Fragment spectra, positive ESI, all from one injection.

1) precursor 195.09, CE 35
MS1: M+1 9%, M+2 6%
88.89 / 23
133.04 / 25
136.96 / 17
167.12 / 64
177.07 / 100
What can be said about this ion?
Ion formula probably C8H11N4O2+. The call may need more than this one scan. RT 12.5 min.

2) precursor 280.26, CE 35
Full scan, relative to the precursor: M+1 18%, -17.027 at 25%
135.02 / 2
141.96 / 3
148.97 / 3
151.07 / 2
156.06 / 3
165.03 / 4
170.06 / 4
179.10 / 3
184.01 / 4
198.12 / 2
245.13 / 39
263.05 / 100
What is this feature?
Ion formula probably C18H34NO+. The call may need more than this one scan. RT 56.7 min.

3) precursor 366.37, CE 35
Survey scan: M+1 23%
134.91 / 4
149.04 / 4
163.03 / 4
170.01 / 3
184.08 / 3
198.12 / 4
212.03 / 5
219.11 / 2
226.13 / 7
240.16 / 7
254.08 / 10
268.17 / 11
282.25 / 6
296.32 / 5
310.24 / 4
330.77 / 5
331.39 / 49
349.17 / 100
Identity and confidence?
Ion formula probably C24H48NO+. The call may need more than this one scan. RT 79.9 min.

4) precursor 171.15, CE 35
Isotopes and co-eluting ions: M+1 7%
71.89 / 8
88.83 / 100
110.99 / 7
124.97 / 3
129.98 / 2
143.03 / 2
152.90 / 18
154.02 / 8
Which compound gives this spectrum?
Ion formula probably C9H19N2O+. The call may need more than this one scan. RT 3.2 min.

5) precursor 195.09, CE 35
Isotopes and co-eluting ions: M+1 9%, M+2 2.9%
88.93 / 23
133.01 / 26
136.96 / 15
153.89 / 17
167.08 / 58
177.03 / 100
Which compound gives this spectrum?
Ion formula probably C8H11N4O2+. The call may need more than this one scan. RT 23.5 min.

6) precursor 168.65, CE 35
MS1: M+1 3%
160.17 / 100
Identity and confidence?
Likely multiply charged ion. This ion alone may not settle the call. (p = 0.90). RT 11.3 min.

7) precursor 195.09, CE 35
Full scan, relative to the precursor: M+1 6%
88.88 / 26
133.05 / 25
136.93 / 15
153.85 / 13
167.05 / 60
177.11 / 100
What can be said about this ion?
Ion formula probably C8H11N4O2+. The call may need more than this one scan. RT 14.1 min.

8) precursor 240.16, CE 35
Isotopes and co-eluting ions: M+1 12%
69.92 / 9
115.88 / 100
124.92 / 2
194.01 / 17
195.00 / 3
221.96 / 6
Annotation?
Ion formula probably C13H22NO3+. The call may need more than this one scan. RT 13.5 min.

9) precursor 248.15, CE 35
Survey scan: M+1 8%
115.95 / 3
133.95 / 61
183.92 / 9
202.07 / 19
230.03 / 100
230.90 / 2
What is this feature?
Ion formula probably C11H22NO5+. The call may need more than this one scan. RT 4.8 min.

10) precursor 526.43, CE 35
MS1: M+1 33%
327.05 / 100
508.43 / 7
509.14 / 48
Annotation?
Ion formula probably C27H60NO8+. The call may need more than this one scan. RT 96.2 min.

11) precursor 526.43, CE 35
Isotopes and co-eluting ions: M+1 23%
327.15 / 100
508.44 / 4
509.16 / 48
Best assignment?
Ion formula probably C27H60NO8+. The call may need more than this one scan. RT 93.0 min.

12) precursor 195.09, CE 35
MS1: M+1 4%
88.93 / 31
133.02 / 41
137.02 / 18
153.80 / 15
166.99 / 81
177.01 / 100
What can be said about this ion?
Ion formula probably C8H11N4O2+. The call may need more than this one scan. RT 18.6 min.

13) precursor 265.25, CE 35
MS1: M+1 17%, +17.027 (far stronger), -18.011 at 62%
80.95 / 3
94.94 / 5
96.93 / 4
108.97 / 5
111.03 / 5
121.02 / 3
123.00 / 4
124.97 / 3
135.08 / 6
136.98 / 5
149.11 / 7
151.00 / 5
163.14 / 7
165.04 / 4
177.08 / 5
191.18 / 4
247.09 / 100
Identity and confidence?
Ion formula probably C18H33O+. The call may need more than this one scan. RT 61.2 min.

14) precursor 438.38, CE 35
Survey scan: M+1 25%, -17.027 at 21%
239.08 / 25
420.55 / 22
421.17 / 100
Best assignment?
Ion formula probably C23H52NO6+. The call may need more than this one scan. RT 57.2 min.

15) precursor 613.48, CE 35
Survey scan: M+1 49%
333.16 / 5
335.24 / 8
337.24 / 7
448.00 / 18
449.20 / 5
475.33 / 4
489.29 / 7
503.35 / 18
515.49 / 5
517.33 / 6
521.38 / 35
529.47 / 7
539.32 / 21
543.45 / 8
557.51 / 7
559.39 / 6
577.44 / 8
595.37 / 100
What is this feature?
Ion formula probably C39H65O5+. The call may need more than this one scan. RT 69.8 min.

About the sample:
Source given for the study: Solanum lycopersicum
Mass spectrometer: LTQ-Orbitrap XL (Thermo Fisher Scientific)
Sample metadata: isolate: KTP001; tissue: fruit; organism: Solanum lycopersicum; dev stage: stage 3 fruit
Data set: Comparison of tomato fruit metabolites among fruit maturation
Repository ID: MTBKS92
